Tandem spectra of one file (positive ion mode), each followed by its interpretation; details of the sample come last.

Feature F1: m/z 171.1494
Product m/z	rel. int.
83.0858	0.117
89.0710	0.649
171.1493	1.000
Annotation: C9H19N2O+; most likely C9H18N2O as [M+H]+. No structure assigned. Confidence 0.93. Eluted at 3 s.
Fragment ions: 171.1493 C9H19N2O+ (precursor) | 89.0710 C3H9N2O+ | 83.0858 C6H11+
Ranked candidates for C9H18N2O [M+H]+: 2-amino-N-cyclohexylpropanamide, CC(N)C(=O)NC1CCCCC1 (4%) | 2-(methylamino)-N-(1-methylcyclopentyl)acetamide, CNCC(=O)NC1(C)CCCC1 (4%) | 1-Cyclohexyl-3-ethylurea, CCNC(=O)NC1CCCCC1 (4%) | not listed (88%)

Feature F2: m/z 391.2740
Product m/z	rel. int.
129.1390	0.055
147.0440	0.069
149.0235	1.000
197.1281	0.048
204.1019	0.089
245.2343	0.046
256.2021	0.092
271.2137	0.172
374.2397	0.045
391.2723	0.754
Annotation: Ranked ion formulas (unconfirmed): C18H39N4O3S+ (94% of fragment height). Top candidate: [M+H]+ of C18H38N4O3S. Assuming C18H39N4O3S+: assigned ions: 271.2137 C13H27N4O2+, 256.2021 C13H26N3O2+, 245.2343 C12H29N4O+, 204.1019 C12H14NO2+, 197.1281 C10H17N2O2+, 149.0235 C8H5O3+, 147.0440 C9H7O2+, 129.1390 C7H17N2+. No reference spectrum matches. Eluted at 30 s.

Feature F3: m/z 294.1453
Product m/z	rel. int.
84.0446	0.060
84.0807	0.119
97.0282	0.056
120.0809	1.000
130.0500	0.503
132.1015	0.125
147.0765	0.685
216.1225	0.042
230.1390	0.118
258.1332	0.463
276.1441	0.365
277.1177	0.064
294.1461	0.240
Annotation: Tentatively Phe-Gln, NC(=O)CCC(NC(=O)C(N)Cc1ccccc1)C(=O)O or a related isomer (C14H19N3O4, [M+H]+). Class: Carboxylic acids and derivatives. Confidence 0.61. Eluted at 32 s.
Fragment ions: 294.1461 C14H20N3O4+ (precursor) | 277.1177 C14H17N2O4+ | 216.1225 C10H18NO4+ | 147.0765 C5H11N2O3+ | 132.1015 C6H14NO2+ | 130.0500 C5H8NO3+ | 120.0809 C8H10N+ | 97.0282 C5H5O2+ | 84.0807 C5H10N+ | 84.0446 C4H6NO+
Ranked candidates for C14H19N3O4 [M+H]+: Phe-Gln, NC(=O)CCC(NC(=O)C(N)Cc1ccccc1)C(=O)O (61%) | not listed (39%)

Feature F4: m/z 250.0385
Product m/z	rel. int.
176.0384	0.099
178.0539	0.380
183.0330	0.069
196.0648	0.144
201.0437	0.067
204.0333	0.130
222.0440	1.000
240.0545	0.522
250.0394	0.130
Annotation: Probably not a sample metabolite as such: calcium adduct ion, CaC10H12NO4+. Confidence 0.94. Eluted at 34 s.

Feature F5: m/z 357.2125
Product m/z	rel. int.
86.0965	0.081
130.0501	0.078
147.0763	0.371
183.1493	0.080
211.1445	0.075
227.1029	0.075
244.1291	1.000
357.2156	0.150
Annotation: Tentatively Ile-Pro-Gln, CCC(C)C(N)C(=O)N1CCCC1C(=O)NC(CCC(N)=O)C(=O)O or a related isomer (C16H28N4O5, [M+H]+). Confidence 0.53. Eluted at 34 s.
Fragment ions: 357.2156 C16H29N4O5+ (precursor) | 244.1291 C10H18N3O4+ | 227.1029 C10H15N2O4+ | 211.1445 C11H19N2O2+ | 183.1493 C10H19N2O+ | 147.0763 C5H11N2O3+ | 130.0501 C5H8NO3+ | 86.0965 C5H12N+
Ranked candidates for C16H28N4O5 [M+H]+: Ile-Pro-Gln, CCC(C)C(N)C(=O)N1CCCC1C(=O)NC(CCC(N)=O)C(=O)O (38%) | Leu-Pro-Gln, CC(C)CC(N)C(=O)N1CCCC1C(=O)NC(CCC(N)=O)C(=O)O (20%) | not listed (42%)

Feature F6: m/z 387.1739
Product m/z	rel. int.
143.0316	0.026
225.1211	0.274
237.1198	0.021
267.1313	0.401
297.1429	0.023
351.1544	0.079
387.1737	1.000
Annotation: C15H28N2NaO8+; most likely C15H28N2O8 as [M+Na]+. No structure assigned. Confidence 0.80. Eluted at 36 s.
Fragment ions: 387.1737 C15H28N2NaO8+ (precursor) | 297.1429 C12H22N2NaO5+ | 267.1313 C11H20N2NaO4+ | 237.1198 C10H18N2NaO3+ | 225.1211 C9H18N2NaO3+ | 143.0316 C4H8NaO4+

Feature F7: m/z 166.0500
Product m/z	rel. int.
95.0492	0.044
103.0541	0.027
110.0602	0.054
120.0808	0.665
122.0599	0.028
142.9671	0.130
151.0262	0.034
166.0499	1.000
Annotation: Ion formula C8H8NO3+; adduct and structure open. Eluted at 39 s.

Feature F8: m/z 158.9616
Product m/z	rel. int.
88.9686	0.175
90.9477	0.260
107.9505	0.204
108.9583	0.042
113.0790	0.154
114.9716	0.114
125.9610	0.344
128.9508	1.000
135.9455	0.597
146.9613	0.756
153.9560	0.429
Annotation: Likely inorganic or metal-containing ion. Confidence 0.80. Eluted at 39 s.

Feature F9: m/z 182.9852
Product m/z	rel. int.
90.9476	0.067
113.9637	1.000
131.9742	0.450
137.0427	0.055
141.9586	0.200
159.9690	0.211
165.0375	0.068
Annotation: Likely inorganic or metal-containing ion. Confidence 0.80. Eluted at 50 s.

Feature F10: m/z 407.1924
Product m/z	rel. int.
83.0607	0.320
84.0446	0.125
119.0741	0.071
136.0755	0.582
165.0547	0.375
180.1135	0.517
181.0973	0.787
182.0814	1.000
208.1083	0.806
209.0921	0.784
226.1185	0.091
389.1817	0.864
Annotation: Tentatively Gln-Pro-Tyr, NC(=O)CCC(N)C(=O)N1CCCC1C(=O)NC(Cc1ccc(O)cc1)C(=O)O or a related isomer (C19H26N4O6, [M+H]+). Confidence 0.68. Eluted at 51 s.
Fragment ions: 389.1817 C19H25N4O5+ | 226.1185 C10H16N3O3+ | 209.0921 C10H13N2O3+ | 208.1083 C10H14N3O2+ | 182.0814 C9H12NO3+ | 181.0973 C9H13N2O2+ | 180.1135 C9H14N3O+ | 165.0547 C9H9O3+ | 136.0755 C8H10NO+ | 84.0446 C4H6NO+ | 83.0607 C4H7N2+
Ranked candidates for C19H26N4O6 [M+H]+: Gln-Pro-Tyr, NC(=O)CCC(N)C(=O)N1CCCC1C(=O)NC(Cc1ccc(O)cc1)C(=O)O (68%) | not listed (32%)

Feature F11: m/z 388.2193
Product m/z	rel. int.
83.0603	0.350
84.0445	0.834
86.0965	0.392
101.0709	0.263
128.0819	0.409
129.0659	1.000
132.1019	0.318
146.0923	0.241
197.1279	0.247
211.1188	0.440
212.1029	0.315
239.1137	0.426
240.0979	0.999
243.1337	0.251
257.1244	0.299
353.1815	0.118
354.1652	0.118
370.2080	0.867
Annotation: Tentatively Gln-Gln-Ile, CCC(C)C(NC(=O)C(CCC(N)=O)NC(=O)C(N)CCC(N)=O)C(=O)O or a related isomer (C16H29N5O6, [M+H]+). Confidence 0.51. Eluted at 52 s.
Fragment ions: 370.2080 C16H28N5O5+ | 353.1815 C16H25N4O5+ | 257.1244 C10H17N4O4+ | 243.1337 C11H19N2O4+ | 240.0979 C10H14N3O4+ | 239.1137 C10H15N4O3+ | 212.1029 C9H14N3O3+ | 211.1188 C9H15N4O2+ | 197.1279 C10H17N2O2+ | 146.0923 C5H12N3O2+ | 132.1019 C6H14NO2+ | 129.0659 C5H9N2O2+ | 128.0819 C5H10N3O+ | 101.0709 C4H9N2O+ | 86.0965 C5H12N+ | 84.0445 C4H6NO+ | 83.0603 C4H7N2+
Ranked candidates for C16H29N5O6 [M+H]+: Gln-Gln-Leu, CC(C)CC(NC(=O)C(CCC(N)=O)NC(=O)C(N)CCC(N)=O)C(=O)O (28%) | Gln-Gln-Ile, CCC(C)C(NC(=O)C(CCC(N)=O)NC(=O)C(N)CCC(N)=O)C(=O)O (15%) | not listed (57%)

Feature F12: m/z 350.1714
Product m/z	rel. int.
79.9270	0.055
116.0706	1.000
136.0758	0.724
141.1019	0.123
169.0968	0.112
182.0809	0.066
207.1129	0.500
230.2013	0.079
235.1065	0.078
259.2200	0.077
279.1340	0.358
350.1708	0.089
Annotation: [M+H]+ of C17H23N3O5; probably Ala-Tyr-Pro, CC(N)C(=O)NC(Cc1ccc(O)cc1)C(=O)N1CCCC1C(=O)O or a near isomer. Class: Carboxylic acids and derivatives. Confidence 0.71. Eluted at 59 s.
Fragment ions: 350.1708 C17H24N3O5+ (precursor) | 279.1340 C14H19N2O4+ | 235.1065 C12H15N2O3+ | 207.1129 C11H15N2O2+ | 182.0809 C9H12NO3+ | 169.0968 C8H13N2O2+ | 141.1019 C7H13N2O+ | 136.0758 C8H10NO+ | 116.0706 C5H10NO2+
Ranked candidates for C17H23N3O5 [M+H]+: Ala-Tyr-Pro, CC(N)C(=O)NC(Cc1ccc(O)cc1)C(=O)N1CCCC1C(=O)O (71%) | not listed (29%)

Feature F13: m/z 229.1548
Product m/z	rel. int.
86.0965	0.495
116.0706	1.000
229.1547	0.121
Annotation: C11H21N2O3+; most likely C11H20N2O3 as [M+H]+. No structure assigned. Class: Carboxylic acids and derivatives. Confidence 0.99. Eluted at 62 s.
Fragment ions: 229.1547 C11H21N2O3+ (precursor) | 116.0706 C5H10NO2+ | 86.0965 C5H12N+
Ranked candidates for C11H20N2O3 [M+H]+: H-Ile-Pro-OH, CCC(C)C(N)C(=O)N1CCCC1C(=O)O (29%) | Leucylproline, CC(C)CC(N)C(=O)N1CCCC1C(=O)O (17%) | not listed (54%)

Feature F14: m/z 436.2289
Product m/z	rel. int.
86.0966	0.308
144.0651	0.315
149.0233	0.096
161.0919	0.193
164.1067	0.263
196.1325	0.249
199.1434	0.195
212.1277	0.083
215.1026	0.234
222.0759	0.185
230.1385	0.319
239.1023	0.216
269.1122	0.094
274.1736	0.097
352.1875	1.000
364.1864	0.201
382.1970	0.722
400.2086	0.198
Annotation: C18H34N3O9+; most likely C18H33N3O9 as [M+H]+. No structure assigned. Confidence 0.76. Eluted at 64 s.
Fragment ions: 400.2086 C18H30N3O7+ | 382.1970 C18H28N3O6+ | 364.1864 C18H26N3O5+ | 352.1875 C17H26N3O5+ | 239.1023 C11H15N2O4+ | 230.1385 C11H20NO4+ | 222.0759 C11H12NO4+ | 215.1026 C9H15N2O4+ | 212.1277 C11H18NO3+ | 199.1434 C10H19N2O2+ | 196.1325 C11H18NO2+ | 164.1067 C10H14NO+ | 161.0919 C6H13N2O3+ | 149.0233 C8H5O3+ | 144.0651 C6H10NO3+ | 86.0966 C5H12N+

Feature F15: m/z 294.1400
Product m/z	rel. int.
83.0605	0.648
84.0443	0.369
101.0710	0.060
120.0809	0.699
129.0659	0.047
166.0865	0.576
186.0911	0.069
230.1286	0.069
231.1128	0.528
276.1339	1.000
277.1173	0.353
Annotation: By mass alone: 101.0710 C4H9N2O+, 84.0443 C4H6NO+, 83.0605 C4H7N2+. Often a marker: 84.0443 (glutamate or glutamine fragment); isomers are possible. No formula scored well. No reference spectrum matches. Eluted at 64 s.

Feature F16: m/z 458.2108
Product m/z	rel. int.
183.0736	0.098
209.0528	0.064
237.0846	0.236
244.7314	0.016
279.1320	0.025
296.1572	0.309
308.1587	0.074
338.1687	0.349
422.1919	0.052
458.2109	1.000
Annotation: Ion formula probably C18H33N3NaO9+. Confidence 0.63. Eluted at 65 s.
Fragment ions: 458.2109 C18H33N3NaO9+ (precursor) | 338.1687 C14H25N3NaO5+ | 308.1587 C13H23N3NaO4+ | 296.1572 C12H23N3NaO4+ | 279.1320 C12H20N2NaO4+ | 237.0846 C9H14N2NaO4+ | 209.0528 C7H10N2NaO4+ | 183.0736 C6H12N2NaO3+

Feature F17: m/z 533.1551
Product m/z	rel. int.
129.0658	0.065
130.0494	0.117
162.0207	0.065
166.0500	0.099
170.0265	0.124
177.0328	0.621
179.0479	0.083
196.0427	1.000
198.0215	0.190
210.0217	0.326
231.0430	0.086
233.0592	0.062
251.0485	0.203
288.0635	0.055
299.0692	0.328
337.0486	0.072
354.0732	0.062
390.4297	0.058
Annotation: C20H29N4O11S+; most likely C20H28N4O11S as [M+H]+. No structure assigned. Confidence 0.79. Eluted at 71 s.
Fragment ions: 337.0486 C14H13N2O6S+ | 299.0692 C12H15N2O5S+ | 210.0217 C9H8NO3S+ | 198.0215 C8H8NO3S+ | 196.0427 C9H10NO2S+ | 179.0479 C5H11N2O3S+ | 170.0265 C7H8NO2S+ | 166.0500 C8H8NO3+ | 130.0494 C5H8NO3+ | 129.0658 C5H9N2O2+

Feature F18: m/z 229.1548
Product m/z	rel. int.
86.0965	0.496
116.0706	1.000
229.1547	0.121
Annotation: C11H21N2O3+; most likely C11H20N2O3 as [M+H]+. No structure assigned. Class: Carboxylic acids and derivatives. Confidence 0.99. Eluted at 72 s.
Fragment ions: 229.1547 C11H21N2O3+ (precursor) | 116.0706 C5H10NO2+ | 86.0965 C5H12N+
Ranked candidates for C11H20N2O3 [M+H]+: H-Ile-Pro-OH, CCC(C)C(N)C(=O)N1CCCC1C(=O)O (29%) | Leucylproline, CC(C)CC(N)C(=O)N1CCCC1C(=O)O (17%) | not listed (54%)

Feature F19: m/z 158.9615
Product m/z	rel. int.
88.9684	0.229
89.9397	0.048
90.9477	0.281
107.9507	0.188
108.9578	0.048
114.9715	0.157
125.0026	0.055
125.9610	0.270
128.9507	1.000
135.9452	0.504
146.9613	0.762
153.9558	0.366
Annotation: Likely inorganic or metal-containing ion. Confidence 0.80. Eluted at 76 s.

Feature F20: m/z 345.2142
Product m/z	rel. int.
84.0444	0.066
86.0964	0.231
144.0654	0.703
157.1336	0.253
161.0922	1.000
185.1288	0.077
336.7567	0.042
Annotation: C15H29N4O5+; most likely C15H28N4O5 as [M+H]+. No structure assigned. Class: Polypeptides. Confidence 0.82. Eluted at 80 s.
Fragment ions: 185.1288 C9H17N2O2+ | 161.0922 C6H13N2O3+ | 157.1336 C8H17N2O+ | 144.0654 C6H10NO3+ | 86.0964 C5H12N+ | 84.0444 C4H6NO+

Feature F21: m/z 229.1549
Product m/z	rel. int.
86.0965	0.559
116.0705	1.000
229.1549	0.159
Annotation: Tentatively H-Ile-Pro-OH, CCC(C)C(N)C(=O)N1CCCC1C(=O)O or a related isomer (C11H20N2O3, [M+H]+). Confidence 0.54. Eluted at 83 s.
Fragment ions: 229.1549 C11H21N2O3+ (precursor) | 116.0705 C5H10NO2+ | 86.0965 C5H12N+
Ranked candidates for C11H20N2O3 [M+H]+: H-Ile-Pro-OH, CCC(C)C(N)C(=O)N1CCCC1C(=O)O (47%) | Leucylproline, CC(C)CC(N)C(=O)N1CCCC1C(=O)O (15%) | not listed (38%)

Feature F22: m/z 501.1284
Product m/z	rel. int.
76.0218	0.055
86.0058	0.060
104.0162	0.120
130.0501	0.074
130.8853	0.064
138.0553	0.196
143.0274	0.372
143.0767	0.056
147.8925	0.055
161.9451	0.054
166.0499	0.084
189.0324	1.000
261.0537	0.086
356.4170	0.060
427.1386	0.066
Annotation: Ion formula probably C19H25N4O10S+. Confidence 0.64. Eluted at 85 s.
Fragment ions: 189.0324 C6H9N2O3S+ | 166.0499 C8H8NO3+ | 143.0274 C5H7N2OS+ | 138.0553 C7H8NO2+ | 130.0501 C5H8NO3+ | 104.0162 C3H6NOS+ | 86.0058 C3H4NS+ | 76.0218 C2H6NS+

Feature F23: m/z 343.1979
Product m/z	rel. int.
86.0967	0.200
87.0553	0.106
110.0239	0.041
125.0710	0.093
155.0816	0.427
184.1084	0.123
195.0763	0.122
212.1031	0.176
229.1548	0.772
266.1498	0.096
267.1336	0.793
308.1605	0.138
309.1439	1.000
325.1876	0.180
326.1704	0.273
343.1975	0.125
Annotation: Ion formula probably C15H27N4O5+. Confidence 0.77. Eluted at 86 s.
Fragment ions: 343.1975 C15H27N4O5+ (precursor) | 326.1704 C15H24N3O5+ | 325.1876 C15H25N4O4+ | 308.1605 C15H22N3O4+ | 267.1336 C13H19N2O4+ | 266.1498 C13H20N3O3+ | 229.1548 C11H21N2O3+ | 212.1031 C9H14N3O3+ | 195.0763 C9H11N2O3+ | 184.1084 C8H14N3O2+ | 155.0816 C7H11N2O2+ | 125.0710 C6H9N2O+ | 110.0239 C5H4NO2+ | 87.0553 C3H7N2O+ | 86.0967 C5H12N+

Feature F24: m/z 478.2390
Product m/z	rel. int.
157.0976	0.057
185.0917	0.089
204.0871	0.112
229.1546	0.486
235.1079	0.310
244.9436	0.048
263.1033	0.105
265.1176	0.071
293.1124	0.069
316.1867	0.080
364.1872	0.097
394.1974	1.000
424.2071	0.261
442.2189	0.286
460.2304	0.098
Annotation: Ion formula probably C20H36N3O10+. Confidence 0.64. Eluted at 87 s.
Fragment ions: 460.2304 C20H34N3O9+ | 442.2189 C20H32N3O8+ | 424.2071 C20H30N3O7+ | 394.1974 C19H28N3O6+ | 364.1872 C18H26N3O5+ | 316.1867 C14H26N3O5+ | 235.1079 C12H15N2O3+ | 229.1546 C11H21N2O3+ | 204.0871 C8H14NO5+ | 185.0917 C8H13N2O3+ | 157.0976 C7H13N2O2+
Ranked candidates for C20H35N3O10 [M+H]+: CC(C)CC(NC(=O)C1CCCN1C(=O)C(CO)NCC(=O)C(O)C(O)C(O)CO)C(=O)O (in silico) (6%) | CCC(C)C(NC(=O)C1CCCN1C(=O)C(CO)NCC(=O)C(O)C(O)C(O)CO)C(=O)O (in silico) (4%) | not listed (90%)

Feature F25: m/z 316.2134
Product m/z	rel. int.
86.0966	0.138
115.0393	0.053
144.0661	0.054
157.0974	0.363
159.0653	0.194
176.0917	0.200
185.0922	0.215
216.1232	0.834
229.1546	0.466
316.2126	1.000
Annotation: Ion formula probably C16H30NO5+. A better scan would help confirm this. Confidence 0.60. Eluted at 88 s.
Fragment ions: 316.2126 C16H30NO5+ (precursor) | 216.1232 C10H18NO4+ | 176.0917 C7H14NO4+ | 159.0653 C7H11O4+ | 144.0661 C6H10NO3+ | 115.0393 C5H7O3+ | 86.0966 C5H12N+
Ranked candidates for C16H29NO5 [M+H]+: COC(=O)CCC(=O)OCCN1C(C)(C)CC(O)CC1(C)C (18%) | C=C(CC(=O)OC)OOCCN1C(C)(C)CC(O)CC1(C)C (10%) | not listed (72%)

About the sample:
Mass spectrometer: Q-Exactive
Run details: run type: blank
Study: Corn Time Laps II
